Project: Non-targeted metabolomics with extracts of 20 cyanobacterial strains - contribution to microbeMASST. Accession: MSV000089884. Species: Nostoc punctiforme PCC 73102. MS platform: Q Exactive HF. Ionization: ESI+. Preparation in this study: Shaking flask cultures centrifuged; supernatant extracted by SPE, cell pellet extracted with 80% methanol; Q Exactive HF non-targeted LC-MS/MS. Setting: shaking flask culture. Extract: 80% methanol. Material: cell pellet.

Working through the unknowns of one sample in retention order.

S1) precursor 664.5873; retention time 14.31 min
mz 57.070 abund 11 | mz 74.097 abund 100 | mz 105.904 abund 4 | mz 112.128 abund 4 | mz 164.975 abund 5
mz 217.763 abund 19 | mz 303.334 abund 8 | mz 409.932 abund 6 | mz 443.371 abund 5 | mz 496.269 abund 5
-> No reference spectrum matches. Ranked ion formulas (unconfirmed): C41H78NO5+ (score 0.63, explains 39%). By mass alone: 74.097 C4H12N+, 57.070 C4H9+.

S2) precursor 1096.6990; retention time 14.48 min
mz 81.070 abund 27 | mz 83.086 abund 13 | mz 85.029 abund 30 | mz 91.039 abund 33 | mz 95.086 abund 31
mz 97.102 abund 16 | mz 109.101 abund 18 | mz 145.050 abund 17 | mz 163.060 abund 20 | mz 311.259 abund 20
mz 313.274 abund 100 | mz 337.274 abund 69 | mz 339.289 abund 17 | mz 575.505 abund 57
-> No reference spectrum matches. No formula scored well. By mass alone: 163.060 C6H11O5+, 145.050 C6H9O4+, 109.101 C8H13+, 97.102 C7H13+, 95.086 C7H11+, 91.039 C3H7O3+, 85.029 C4H5O2+, 83.086 C6H11+, 81.070 C6H9+. Commonly read as 163.060 (hexose oxonium), though other structures fit.

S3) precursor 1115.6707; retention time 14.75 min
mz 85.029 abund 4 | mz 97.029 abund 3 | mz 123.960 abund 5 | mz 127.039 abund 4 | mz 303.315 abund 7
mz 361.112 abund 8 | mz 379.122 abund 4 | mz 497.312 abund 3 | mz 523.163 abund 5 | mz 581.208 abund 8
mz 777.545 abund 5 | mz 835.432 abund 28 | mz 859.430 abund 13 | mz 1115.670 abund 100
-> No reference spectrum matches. No formula scored well. By mass alone: 127.039 C6H7O3+, 97.029 C5H5O2+, 85.029 C4H5O2+.

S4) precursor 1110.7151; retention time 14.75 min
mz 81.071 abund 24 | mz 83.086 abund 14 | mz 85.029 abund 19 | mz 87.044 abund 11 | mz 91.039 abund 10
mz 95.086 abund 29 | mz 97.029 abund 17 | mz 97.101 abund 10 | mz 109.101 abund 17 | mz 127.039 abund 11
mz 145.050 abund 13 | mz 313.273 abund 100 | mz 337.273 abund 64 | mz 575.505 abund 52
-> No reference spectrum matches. No formula scored well. By mass alone: 127.039 C6H7O3+, 97.101 C7H13+, 97.029 C5H5O2+, 95.086 C7H11+, 91.039 C3H7O3+, 87.044 C4H7O2+, 85.029 C4H5O2+, 83.086 C6H11+, 81.071 C6H9+.

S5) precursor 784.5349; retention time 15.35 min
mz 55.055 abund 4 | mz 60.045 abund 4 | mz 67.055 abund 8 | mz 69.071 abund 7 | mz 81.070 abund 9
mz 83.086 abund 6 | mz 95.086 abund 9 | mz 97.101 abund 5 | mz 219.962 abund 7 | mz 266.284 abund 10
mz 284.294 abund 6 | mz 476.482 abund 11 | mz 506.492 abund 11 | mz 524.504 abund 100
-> Ion formula C39H79NO12P+; adduct and structure open.

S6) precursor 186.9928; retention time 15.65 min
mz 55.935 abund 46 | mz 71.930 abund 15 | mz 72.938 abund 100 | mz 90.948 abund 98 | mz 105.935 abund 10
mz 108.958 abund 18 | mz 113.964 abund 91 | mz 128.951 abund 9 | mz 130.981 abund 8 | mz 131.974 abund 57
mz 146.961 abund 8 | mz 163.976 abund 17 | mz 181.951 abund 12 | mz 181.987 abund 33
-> Reads as inorganic or metal-containing ion.

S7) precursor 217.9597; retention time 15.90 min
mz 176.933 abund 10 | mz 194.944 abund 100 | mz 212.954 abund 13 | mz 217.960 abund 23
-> Reads as inorganic or metal-containing ion.

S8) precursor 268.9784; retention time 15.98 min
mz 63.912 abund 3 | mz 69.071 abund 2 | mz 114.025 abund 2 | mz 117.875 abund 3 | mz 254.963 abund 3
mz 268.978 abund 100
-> Reads as inorganic or metal-containing ion.

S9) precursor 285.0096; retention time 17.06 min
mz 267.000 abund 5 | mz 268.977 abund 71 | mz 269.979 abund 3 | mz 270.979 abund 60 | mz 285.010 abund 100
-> Reads as inorganic or metal-containing ion.
